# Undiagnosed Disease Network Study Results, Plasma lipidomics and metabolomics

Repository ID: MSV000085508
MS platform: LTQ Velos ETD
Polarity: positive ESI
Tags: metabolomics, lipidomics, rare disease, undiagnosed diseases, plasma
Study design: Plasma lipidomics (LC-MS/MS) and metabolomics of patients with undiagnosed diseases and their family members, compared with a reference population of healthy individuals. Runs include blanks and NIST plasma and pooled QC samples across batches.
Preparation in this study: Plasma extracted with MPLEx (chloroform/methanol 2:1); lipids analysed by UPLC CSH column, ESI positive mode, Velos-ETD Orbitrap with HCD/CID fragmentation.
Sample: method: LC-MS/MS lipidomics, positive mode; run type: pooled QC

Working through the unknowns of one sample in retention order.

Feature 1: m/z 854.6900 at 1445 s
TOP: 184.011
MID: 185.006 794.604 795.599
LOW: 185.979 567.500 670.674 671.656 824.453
Best ion formula, uncertain: C50H95NO7P+. The selected precursor is its M+2 isotope peak.

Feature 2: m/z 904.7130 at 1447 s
TOP: 184.065 844.700
HIGH: 845.743
MID: 618.584 [C40H76NO3+] 843.669
LOW: 592.569 603.625 721.842 822.534 836.911 868.755 869.816 886.928 887.841
Best ion formula, uncertain: C54H99NO7P+. This scan alone may not settle the call.

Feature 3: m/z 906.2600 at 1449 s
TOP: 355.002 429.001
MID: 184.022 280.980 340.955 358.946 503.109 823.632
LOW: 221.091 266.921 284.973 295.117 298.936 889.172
Reads as siloxane background ion. This scan alone may not settle the call.
